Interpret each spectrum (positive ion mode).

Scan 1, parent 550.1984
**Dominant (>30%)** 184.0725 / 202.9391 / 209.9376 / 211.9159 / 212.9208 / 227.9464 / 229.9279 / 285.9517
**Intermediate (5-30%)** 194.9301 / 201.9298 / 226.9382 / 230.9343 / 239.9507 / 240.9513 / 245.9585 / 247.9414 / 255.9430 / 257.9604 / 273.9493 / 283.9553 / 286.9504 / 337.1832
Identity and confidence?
No confident match or formula. Elutes at 10.2 min.

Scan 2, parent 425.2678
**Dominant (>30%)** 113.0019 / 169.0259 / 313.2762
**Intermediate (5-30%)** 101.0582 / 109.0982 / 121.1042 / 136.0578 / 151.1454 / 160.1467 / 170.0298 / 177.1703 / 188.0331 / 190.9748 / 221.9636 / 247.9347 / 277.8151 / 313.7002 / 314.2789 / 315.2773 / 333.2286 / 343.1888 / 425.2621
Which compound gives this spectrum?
Tentative composition C20H42O7P+. Elutes at 10.2 min.

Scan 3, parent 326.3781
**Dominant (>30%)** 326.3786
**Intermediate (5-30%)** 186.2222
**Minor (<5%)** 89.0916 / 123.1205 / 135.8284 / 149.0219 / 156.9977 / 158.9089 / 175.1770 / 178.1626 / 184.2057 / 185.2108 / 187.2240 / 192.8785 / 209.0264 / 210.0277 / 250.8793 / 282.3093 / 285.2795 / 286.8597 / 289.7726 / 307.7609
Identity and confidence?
Tentatively Didecyl-dimethylammonium, CCCCCCCCCC[N+](C)(C)CCCCCCCCCC or a related isomer (C22H48N, [M]+). Class: Organonitrogen compounds. Confidence 0.58. Elutes at 10.1 min.
Possible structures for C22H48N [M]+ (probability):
- Didecyl-dimethylammonium, CCCCCCCCCC[N+](C)(C)CCCCCCCCCC, p=0.58
- something else, p=0.42
Peak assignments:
- m/z 184.2057 C12H26N+
- m/z 186.2222 C12H28N+
- m/z 326.3786 precursor

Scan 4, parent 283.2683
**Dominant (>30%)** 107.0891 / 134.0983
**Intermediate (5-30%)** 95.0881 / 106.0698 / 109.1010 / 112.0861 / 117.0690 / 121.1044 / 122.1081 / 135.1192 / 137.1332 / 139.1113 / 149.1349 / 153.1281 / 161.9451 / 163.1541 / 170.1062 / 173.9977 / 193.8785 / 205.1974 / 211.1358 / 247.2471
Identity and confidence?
Mass differences fit 2 H2O to 247.2471. Elutes at 11.5 min.

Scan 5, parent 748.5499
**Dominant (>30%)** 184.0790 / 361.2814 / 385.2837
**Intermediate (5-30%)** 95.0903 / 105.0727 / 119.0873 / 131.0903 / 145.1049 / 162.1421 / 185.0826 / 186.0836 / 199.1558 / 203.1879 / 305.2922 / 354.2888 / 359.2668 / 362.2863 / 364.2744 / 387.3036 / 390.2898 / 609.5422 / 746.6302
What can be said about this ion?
Tentative composition C40H79NO9P+. A better scan would help confirm this. Elutes at 13.3 min.

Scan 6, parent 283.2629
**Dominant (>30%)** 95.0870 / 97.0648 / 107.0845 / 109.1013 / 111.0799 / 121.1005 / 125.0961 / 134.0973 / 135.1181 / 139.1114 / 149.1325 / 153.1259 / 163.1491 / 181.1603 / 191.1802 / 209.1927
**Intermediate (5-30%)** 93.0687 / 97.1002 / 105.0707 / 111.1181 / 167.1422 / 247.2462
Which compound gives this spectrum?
Likely formula C18H34O2 ([M+H]+, ion C18H35O2+). Elutes at 11.5 min.

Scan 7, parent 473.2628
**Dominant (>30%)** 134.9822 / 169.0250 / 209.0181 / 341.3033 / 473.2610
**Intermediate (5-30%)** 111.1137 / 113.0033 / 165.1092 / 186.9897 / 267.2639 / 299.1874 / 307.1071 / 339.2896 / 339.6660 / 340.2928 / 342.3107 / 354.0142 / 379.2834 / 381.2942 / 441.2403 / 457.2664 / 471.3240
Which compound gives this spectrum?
Tentative composition C22H43NaO7P+. Confidence 0.56. Elutes at 10.8 min.
Possible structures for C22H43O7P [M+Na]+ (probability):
- CCCCCCCCC=CCCCCCCCC(=O)OC(CO)COP(=O)(O)OC, p=0.23
- CCCCCCCCC=CCCCCCCCC(=O)OCC(O)COP(=O)(O)OC, p=0.17
- (2-methoxy-3-phosphonooxypropyl) (Z)-octadec-9-enoate, CCCCCCCCC=CCCCCCCCC(=O)OCC(COP(=O)(O)O)OC, p=0.10
- something else, p=0.50
Peak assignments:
- m/z 134.9822 CH5NaO4P+
- m/z 209.0181 C4H11NaO6P+
- m/z 339.2896 C21H39O3+
- m/z 341.3033 C21H41O3+
- m/z 379.2834 C21H40NaO4+
- m/z 381.2942 C21H42NaO4+
- m/z 441.2403 C21H39NaO6P+
- m/z 473.2610 precursor

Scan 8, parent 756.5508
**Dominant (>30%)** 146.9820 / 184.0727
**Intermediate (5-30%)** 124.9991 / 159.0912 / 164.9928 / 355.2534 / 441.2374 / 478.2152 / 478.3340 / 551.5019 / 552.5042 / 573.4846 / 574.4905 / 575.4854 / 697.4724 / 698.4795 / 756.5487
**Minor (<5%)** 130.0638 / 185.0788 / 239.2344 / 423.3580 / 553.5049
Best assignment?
Likely the lipid PC 34:3 (C42H78NO8P, [M+H]+). Confidence 0.76. Elutes at 11.6 min.
Peak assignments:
- m/z 124.9991 C2H6O4P+
- m/z 130.0638 C9H8N+
- m/z 184.0727 C5H15NO4P+
- m/z 239.2344 C16H31O+
- m/z 423.3580 C23H52O4P+
- m/z 441.2374 C23H38O6P+
- m/z 551.5019 C35H67O4+
- m/z 573.4846 C37H65O4+
- m/z 698.4795 C38H69NO8P+
- m/z 756.5487 precursor

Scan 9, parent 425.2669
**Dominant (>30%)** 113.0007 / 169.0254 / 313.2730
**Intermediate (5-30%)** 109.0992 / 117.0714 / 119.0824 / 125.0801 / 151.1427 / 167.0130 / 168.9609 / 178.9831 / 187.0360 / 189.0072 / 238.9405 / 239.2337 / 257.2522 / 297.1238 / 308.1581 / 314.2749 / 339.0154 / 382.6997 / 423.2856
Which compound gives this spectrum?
Tentatively CCCCCCCCCCCCCCCC(=O)OCC(O)COP(=O)(O)OC or a related isomer (C20H41O7P, [M+H]+). Confidence 0.66. Elutes at 10.2 min.
Possible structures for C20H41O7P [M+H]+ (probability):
- CCCCCCCCCCCCCCCC(=O)OCC(O)COP(=O)(O)OC, p=0.66
- something else, p=0.34
Peak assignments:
- m/z 113.0007 CH6O4P+
- m/z 169.0254 C4H10O5P+
- m/z 187.0360 C4H12O6P+
- m/z 313.2730 C19H37O3+

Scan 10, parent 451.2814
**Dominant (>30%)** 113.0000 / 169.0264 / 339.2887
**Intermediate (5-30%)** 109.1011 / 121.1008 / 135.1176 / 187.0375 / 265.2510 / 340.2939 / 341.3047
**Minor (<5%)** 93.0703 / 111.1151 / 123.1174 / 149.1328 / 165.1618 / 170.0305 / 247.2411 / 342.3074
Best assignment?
Tentatively CCCCCCCCC=CCCCCCCCC(=O)OCC(O)COP(=O)(O)OC or a related isomer (C22H43O7P, [M+H]+). Confidence 0.51. Elutes at 10.6 min.
Possible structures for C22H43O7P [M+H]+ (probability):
- CCCCCCCCC=CCCCCCCCC(=O)OCC(O)COP(=O)(O)OC, p=0.51
- CCCCCCCCC=CCCCCCCCC(=O)OC(CO)COP(=O)(O)OC, p=0.08
- something else, p=0.41
Peak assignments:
- m/z 109.1011 C8H13+
- m/z 113.0000 CH6O4P+
- m/z 121.1008 C9H13+
- m/z 135.1176 C10H15+
- m/z 169.0264 C4H10O5P+
- m/z 247.2411 C18H31+
- m/z 265.2510 C18H33O+
- m/z 339.2887 C21H39O3+
- m/z 341.3047 C21H41O3+

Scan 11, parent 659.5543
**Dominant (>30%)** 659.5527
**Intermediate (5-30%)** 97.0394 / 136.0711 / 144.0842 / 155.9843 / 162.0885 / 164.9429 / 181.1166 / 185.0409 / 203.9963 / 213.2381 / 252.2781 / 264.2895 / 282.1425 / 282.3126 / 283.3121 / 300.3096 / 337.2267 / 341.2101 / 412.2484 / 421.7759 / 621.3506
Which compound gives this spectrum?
By mass alone: 97.0394 C4H5N2O+. Elutes at 12.5 min.

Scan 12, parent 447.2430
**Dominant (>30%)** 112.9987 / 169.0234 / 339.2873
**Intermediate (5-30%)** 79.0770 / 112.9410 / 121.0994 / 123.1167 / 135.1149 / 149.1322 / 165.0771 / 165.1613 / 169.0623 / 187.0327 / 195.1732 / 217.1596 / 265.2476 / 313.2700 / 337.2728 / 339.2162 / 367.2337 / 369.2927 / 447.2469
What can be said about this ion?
By mass alone: 169.0234 C6H5N2O4+, 149.1322 C11H17+, 123.1167 C9H15+. Elutes at 10.3 min.

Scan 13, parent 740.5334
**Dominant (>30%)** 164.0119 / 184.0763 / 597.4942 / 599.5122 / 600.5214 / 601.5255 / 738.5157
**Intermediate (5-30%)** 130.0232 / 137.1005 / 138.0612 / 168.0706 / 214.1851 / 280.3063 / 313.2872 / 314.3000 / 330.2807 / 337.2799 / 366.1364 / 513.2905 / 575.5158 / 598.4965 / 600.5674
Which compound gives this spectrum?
Mass differences fit C2H8NO4P to 599.5122. Elutes at 13.1 min.

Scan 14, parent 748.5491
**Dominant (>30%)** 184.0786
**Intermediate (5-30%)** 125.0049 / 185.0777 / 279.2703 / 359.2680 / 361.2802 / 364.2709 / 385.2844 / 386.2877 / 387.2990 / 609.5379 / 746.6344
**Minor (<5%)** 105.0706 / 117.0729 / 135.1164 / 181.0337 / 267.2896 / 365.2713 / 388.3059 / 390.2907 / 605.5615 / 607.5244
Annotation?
Tentative composition C40H79NO9P+. Much of the strong signal is not assigned to this ion. Elutes at 13.2 min.

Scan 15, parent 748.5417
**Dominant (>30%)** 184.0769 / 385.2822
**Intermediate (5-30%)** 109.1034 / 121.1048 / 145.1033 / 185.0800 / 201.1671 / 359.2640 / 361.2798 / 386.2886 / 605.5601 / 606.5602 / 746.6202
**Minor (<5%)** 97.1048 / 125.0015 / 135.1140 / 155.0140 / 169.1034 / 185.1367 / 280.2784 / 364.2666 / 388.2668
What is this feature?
Tentatively the lipid PS O-34:1 (C40H78NO9P, [M+H]+). A better scan would help confirm this. Confidence 0.63. Elutes at 13.1 min.
Peak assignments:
- m/z 184.0769 C12H10NO+
- m/z 364.2666 C18H38NO6+
- m/z 386.2886 C21H40NO5+

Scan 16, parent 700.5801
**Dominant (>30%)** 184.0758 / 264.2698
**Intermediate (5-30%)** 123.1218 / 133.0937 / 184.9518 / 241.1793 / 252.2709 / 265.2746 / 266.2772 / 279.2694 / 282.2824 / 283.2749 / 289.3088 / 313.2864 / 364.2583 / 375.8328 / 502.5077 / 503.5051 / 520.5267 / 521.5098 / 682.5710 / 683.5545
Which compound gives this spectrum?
Ranked ion formulas (unconfirmed): C39H78N3O7+ (64% of fragment height). Assuming C39H78N3O7+: assigned ions: 683.5545 C39H75N2O7+, 682.5710 C39H76N3O6+, 521.5098 C38H65+, 502.5077 C33H64N3+, 364.2583 C20H34N3O3+, 283.2749 C17H35N2O+, 279.2694 C19H35O+, 264.2698 C18H34N+, 241.1793 C14H25O3+, 184.0758 C12H10NO+. Mass differences fit H2O to 682.5710. Elutes at 13.0 min.

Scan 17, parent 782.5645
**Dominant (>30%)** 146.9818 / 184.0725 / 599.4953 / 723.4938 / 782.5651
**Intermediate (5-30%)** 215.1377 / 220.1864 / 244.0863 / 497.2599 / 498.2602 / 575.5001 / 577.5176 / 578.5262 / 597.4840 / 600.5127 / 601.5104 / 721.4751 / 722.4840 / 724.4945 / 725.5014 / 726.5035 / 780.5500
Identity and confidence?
Tentative composition C42H82NNaO8P+. Confidence 0.76. Elutes at 11.6 min.
Peak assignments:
- m/z 146.9818 C2H5NaO4P+
- m/z 497.2599 C24H43NaO7P+
- m/z 498.2602 C23H42NNaO7P+
- m/z 723.4938 C39H73NaO8P+
- m/z 726.5035 C38H74NNaO8P+
- m/z 782.5651 precursor

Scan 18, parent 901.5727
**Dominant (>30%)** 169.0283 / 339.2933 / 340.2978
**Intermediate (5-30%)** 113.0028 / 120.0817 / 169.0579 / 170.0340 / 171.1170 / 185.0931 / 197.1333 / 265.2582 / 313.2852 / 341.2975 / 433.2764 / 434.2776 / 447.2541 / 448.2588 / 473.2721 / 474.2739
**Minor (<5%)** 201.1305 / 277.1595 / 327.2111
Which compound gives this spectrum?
By mass alone: 171.1170 C13H15+. Elutes at 10.0 min.

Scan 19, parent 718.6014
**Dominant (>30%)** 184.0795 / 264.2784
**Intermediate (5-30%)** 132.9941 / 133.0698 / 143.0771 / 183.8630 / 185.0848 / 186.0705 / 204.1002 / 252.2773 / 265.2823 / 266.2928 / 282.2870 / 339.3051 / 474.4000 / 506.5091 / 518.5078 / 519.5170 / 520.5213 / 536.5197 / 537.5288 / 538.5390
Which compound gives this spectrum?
Tentative composition C44H80NO6+. A better scan would help confirm this. Much of the strong signal is not assigned to this ion. Elutes at 12.6 min.

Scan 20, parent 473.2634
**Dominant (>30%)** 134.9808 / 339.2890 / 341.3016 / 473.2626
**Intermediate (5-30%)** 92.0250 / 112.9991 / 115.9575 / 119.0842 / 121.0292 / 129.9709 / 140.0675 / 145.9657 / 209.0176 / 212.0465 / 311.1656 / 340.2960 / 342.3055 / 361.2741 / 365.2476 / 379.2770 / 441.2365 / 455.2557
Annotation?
Tentatively CCCCCCCCC=CCCCCCCCC(=O)OCC(O)COP(=O)(O)OC or a related isomer (C22H43O7P, [M+Na]+). Confidence 0.50. Elutes at 10.6 min.
Possible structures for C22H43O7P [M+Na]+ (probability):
- CCCCCCCCC=CCCCCCCCC(=O)OCC(O)COP(=O)(O)OC, p=0.41
- CCCCCCCCC=CCCCCCCCC(=O)OC(CO)COP(=O)(O)OC, p=0.04
- something else, p=0.55
Peak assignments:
- m/z 121.0292 C7H5O2+
- m/z 134.9808 CH5NaO4P+
- m/z 209.0176 C4H11NaO6P+
- m/z 341.3016 C21H41O3+
- m/z 365.2476 C18H38O5P+
- m/z 441.2365 C21H39NaO6P+
- m/z 455.2557 C22H41NaO6P+
- m/z 473.2626 precursor

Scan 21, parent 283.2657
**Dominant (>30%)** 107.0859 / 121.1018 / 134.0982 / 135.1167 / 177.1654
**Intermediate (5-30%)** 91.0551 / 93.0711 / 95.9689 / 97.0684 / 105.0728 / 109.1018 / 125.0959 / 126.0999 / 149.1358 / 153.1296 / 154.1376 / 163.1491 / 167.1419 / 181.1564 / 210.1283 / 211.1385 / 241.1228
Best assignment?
By mass alone: 109.1018 C8H13+. Elutes at 11.5 min.

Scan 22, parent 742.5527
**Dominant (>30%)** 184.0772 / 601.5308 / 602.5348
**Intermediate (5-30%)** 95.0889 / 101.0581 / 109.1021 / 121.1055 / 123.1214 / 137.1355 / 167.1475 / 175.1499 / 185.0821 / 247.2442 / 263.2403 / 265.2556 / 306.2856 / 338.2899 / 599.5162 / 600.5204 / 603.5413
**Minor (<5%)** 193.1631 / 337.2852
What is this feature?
Mass differences fit C2H8NO4P to 601.5308. By mass alone: 109.1021 C8H13+. Elutes at 13.1 min.

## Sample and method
Source: Homo sapiens
MS platform: maXis
Preparation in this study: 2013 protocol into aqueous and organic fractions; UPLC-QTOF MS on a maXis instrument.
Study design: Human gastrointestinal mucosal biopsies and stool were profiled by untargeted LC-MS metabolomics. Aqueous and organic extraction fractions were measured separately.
Method: aqueous extract, maXis
Material: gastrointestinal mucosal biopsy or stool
Study: Human dataset
Accession: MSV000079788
